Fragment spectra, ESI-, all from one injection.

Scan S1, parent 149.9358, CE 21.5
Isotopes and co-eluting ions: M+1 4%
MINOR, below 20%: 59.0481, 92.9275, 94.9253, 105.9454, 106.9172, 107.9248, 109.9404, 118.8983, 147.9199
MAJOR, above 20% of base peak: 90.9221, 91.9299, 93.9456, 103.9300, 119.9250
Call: Likely inorganic or metal-containing ion. Observed at 11.9 min.

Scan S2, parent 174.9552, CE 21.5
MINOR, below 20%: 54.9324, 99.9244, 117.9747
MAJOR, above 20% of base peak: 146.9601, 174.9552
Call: Likely inorganic or metal-containing ion. Observed at 11.9 min.

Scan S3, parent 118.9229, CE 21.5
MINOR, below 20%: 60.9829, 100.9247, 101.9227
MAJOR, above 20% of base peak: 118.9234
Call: Likely inorganic or metal-containing ion. A better scan would help confirm this. The spectrum may be mixed. Observed at 11.9 min.

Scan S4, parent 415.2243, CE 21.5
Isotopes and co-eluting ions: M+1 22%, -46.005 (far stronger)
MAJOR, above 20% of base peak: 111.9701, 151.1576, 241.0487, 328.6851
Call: Ion formula C21H36O6P-; adduct and structure open. Possibly formed in the source. Some main peaks are unassigned, so the spectrum may be mixed. Observed at 11.9 min.

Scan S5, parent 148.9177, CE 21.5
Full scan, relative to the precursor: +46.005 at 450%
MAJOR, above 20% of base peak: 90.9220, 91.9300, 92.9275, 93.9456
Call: Likely inorganic or metal-containing ion. Observed at 11.9 min.

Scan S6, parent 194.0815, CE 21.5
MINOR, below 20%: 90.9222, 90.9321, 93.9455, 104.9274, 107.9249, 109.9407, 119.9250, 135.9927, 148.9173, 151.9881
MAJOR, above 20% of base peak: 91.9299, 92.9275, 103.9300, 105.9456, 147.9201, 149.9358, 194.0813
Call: Likely inorganic or metal-containing ion. The spectrum may be mixed. Observed at 11.9 min.

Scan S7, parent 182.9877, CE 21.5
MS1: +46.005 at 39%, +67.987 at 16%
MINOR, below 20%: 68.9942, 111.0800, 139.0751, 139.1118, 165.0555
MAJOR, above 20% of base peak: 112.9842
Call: Likely inorganic or metal-containing ion. A better scan would help confirm this. Observed at 11.9 min.

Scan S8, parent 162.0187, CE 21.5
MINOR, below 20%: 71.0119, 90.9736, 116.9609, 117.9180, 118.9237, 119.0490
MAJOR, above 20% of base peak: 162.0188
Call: Likely inorganic or metal-containing ion. Observed at 11.9 min.

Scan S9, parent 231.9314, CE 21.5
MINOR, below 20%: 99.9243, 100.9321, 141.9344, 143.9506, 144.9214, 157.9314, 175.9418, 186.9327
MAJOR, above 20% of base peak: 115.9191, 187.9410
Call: Likely inorganic or metal-containing ion. Observed at 11.9 min.

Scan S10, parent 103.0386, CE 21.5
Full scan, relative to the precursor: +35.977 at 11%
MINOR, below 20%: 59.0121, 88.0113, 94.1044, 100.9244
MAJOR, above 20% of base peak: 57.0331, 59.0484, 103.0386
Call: Neutral losses: CO2 to 59.0484, CH2O2 to 57.0331. No formula scored well. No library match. Observed at 11.9 min.

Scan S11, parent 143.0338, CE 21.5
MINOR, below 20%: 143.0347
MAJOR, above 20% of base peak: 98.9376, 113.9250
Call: Likely inorganic or metal-containing ion. The spectrum may be mixed. Observed at 11.9 min.

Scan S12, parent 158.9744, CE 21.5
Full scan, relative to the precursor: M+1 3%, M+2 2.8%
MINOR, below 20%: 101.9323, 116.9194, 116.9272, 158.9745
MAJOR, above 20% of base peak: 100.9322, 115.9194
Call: Likely inorganic or metal-containing ion. Observed at 11.9 min.

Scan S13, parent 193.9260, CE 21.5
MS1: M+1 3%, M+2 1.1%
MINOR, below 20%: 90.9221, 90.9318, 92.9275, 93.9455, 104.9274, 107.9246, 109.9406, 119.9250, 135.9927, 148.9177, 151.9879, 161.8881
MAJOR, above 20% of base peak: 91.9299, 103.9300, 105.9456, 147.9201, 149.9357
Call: Likely inorganic or metal-containing ion. Observed at 11.9 min.

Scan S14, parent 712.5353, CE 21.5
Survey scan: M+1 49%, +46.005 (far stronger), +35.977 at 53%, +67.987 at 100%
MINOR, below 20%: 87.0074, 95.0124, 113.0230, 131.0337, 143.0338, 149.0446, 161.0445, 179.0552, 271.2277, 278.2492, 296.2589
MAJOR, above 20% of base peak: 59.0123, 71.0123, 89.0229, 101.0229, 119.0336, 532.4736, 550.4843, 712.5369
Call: Assigned ions: 550.4843 C34H64NO4-, 532.4736 C34H62NO3-, 271.2277 C16H31O3-, 179.0552 C6H11O6-. Ion formula C40H74NO9-; adduct and structure open. Observed at 11.9 min.

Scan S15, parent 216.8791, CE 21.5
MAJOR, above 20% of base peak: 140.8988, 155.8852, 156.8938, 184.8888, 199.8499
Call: Likely inorganic or metal-containing ion. Observed at 11.9 min.

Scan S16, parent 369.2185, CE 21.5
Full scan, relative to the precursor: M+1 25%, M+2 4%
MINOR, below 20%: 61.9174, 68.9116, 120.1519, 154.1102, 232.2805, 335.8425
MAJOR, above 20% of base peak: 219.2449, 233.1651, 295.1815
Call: Fragment formulas: 295.1815 C19H23N2O-, 233.1651 C14H21N2O-. Tentative composition C22H29N2O3-. Observed at 12.0 min.

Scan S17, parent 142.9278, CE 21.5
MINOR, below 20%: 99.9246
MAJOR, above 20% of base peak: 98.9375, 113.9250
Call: Likely inorganic or metal-containing ion. Observed at 12.0 min.

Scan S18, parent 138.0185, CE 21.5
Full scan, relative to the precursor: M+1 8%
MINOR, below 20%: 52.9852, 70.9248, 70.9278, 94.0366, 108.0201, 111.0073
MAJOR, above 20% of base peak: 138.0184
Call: Likely inorganic or metal-containing ion. A better scan would help confirm this. Observed at 12.0 min.

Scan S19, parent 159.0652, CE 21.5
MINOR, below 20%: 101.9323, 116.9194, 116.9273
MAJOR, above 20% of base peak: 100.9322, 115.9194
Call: Likely inorganic or metal-containing ion. The spectrum may be mixed. Observed at 12.0 min.

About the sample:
Sample origin: Solanum lycopersicum
Instrument: Thermo Q Exactive Plus Orbitrap
Study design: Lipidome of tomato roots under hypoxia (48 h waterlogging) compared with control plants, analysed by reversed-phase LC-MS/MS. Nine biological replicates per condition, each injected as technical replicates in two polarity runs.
Run details: method: C30 reversed phase, negative mode; material: roots; strain: Moneymaker; treatment: control (no waterlogging); extract: isopropanol/chloroform/methanol lipid extraction
Project: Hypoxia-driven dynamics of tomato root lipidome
